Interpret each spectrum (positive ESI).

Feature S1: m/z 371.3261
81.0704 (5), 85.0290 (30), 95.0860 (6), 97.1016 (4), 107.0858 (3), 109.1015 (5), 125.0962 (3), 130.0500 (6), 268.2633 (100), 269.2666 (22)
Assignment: Tentative composition C21H43N2O3+. Confidence 0.81. tR 5.2 min.
Annotated peaks: 268.2633 = C17H34NO+; 130.0500 = C5H8NO3+; 109.1015 = C8H13+; 95.0860 = C7H11+; 85.0290 = C4H5O2+; 81.0704 = C6H9+

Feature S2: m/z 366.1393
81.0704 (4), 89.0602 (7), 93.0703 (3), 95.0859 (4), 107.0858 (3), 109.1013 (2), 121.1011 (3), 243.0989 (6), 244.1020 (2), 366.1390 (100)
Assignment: Tentative composition C14H24NO10+. This spectrum alone may not be enough to confirm it. Confidence 0.57. tR 5.4 min.
Annotated peaks: 366.1390 = precursor; 121.1011 = C9H13+; 109.1013 = C8H13+; 107.0858 = C8H11+; 95.0859 = C7H11+; 93.0703 = C7H9+; 89.0602 = C4H9O2+; 81.0704 = C6H9+

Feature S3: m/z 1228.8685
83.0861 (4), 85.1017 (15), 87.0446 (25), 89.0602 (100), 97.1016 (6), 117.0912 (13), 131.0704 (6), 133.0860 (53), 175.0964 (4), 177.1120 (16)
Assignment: Ion C60H126NO23+, likely [M+NH4]+ of C60H122O23; structure open. Confidence 0.75. tR 5.9 min.
Annotated peaks: 177.1120 = C8H17O4+; 175.0964 = C8H15O4+; 133.0860 = C6H13O3+; 131.0704 = C6H11O3+; 117.0912 = C6H13O2+; 97.1016 = C7H13+; 89.0602 = C4H9O2+; 87.0446 = C4H7O2+; 85.1017 = C6H13+; 83.0861 = C6H11+
Possible structures for C60H122O23 [M+NH4]+ (probability): CCCCCCCCCCCCCCCCOCCOCCOCCOCCOCCOCCOCCOCCOCCOCCOCCOCCOCCOCCOCCOCCOCCOCCOCCOCCOCCOCCO (34%); CCCCCCCCCCCCCCC(C)OCCOCCOCCOCCOCCOCCOCCOCCOCCOCCOCCOCCOCCOCCOCCOCCOCCOCCOCCOCCOCCOCCO (in silico) (3%); not listed (63%)

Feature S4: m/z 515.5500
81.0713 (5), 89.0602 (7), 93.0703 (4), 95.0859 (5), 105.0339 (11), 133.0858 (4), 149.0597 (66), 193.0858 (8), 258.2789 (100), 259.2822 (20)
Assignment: Tentative composition C32H71N2O2+. A better scan would help confirm this. Confidence 0.76. tR 5.2 min.
Annotated peaks: 258.2789 = C16H36NO+; 95.0859 = C7H11+; 93.0703 = C7H9+

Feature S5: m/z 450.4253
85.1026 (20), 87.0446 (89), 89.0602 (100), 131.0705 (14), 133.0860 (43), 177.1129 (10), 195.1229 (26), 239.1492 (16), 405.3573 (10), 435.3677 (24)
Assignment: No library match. No confident formula. Low-mass fragments fit 133.0860 C6H13O3+, 131.0705 C6H11O3+, 89.0602 C4H9O2+, 87.0446 C4H7O2+. tR 6.2 min.

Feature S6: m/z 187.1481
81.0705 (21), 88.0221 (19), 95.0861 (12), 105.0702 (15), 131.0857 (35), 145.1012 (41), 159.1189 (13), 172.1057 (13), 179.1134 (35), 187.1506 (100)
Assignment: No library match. No confident formula. Precursor loses C3H6 to 145.1012, C4H8 to 131.0857. Low-mass fragments fit 145.1012 C11H13+, 131.0857 C10H11+, 105.0702 C8H9+, 95.0861 C7H11+, 81.0705 C6H9+. tR 5.0 min.

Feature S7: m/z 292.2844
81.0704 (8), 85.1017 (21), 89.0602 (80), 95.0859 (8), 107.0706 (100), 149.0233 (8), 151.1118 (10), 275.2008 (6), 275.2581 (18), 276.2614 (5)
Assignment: [M+NH4]+ of C16H34O3; a weak lead is 2-(2-dodecoxyethoxy)ethanol, CCCCCCCCCCCCOCCOCCO or something close to it. Likely class: Organooxygen compounds. Confidence 0.50. tR 5.3 min.
Annotated peaks: 275.2581 = C16H35O3+; 107.0706 = C4H11O3+; 95.0859 = C7H11+; 85.1017 = C6H13+; 81.0704 = C6H9+
Possible structures for C16H34O3 [M+NH4]+ (probability): 2-(2-dodecoxyethoxy)ethanol, CCCCCCCCCCCCOCCOCCO (50%); 2-[2-(10-methylundecoxy)ethoxy]ethanol, CC(C)CCCCCCCCCOCCOCCO (4%); 2-[2-(9-methylundecoxy)ethoxy]ethanol, CCC(C)CCCCCCCCOCCOCCO (3%); not listed (43%)

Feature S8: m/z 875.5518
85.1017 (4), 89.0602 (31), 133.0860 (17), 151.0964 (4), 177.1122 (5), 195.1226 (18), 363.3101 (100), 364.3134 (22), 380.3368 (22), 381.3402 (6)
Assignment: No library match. No confident formula. Low-mass fragments fit 133.0860 C6H13O3+, 89.0602 C4H9O2+. tR 5.3 min.

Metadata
Listed for the study as a whole: Homo sapiens, environmental samples
MS platform: Orbitrap (Q-Exactive)
Preparation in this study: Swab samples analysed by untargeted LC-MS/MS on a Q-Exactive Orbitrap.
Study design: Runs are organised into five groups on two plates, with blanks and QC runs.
Material: swab
Repository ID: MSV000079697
